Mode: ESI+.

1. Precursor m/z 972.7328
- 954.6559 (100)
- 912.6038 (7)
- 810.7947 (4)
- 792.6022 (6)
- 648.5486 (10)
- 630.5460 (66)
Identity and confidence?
Ion formula C54H102NO13+; adduct and structure open. A better scan would help confirm this. Much of the strong signal is not assigned to this ion. Elutes at 1376 s.

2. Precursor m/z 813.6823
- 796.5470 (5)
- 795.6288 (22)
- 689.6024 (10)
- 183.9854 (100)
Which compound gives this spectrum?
Ion formula C47H94N2O6P+; adduct and structure open. A better scan would help confirm this. Much of the strong signal is not assigned to this ion. Elutes at 1376 s.

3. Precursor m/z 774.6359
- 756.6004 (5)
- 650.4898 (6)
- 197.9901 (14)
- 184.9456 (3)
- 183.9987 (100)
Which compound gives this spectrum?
Tentative composition C44H89NO7P+. A better scan would help confirm this. Elutes at 1377 s.

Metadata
Organism: Homo sapiens
Instrument: LTQ Velos ETD
Preparation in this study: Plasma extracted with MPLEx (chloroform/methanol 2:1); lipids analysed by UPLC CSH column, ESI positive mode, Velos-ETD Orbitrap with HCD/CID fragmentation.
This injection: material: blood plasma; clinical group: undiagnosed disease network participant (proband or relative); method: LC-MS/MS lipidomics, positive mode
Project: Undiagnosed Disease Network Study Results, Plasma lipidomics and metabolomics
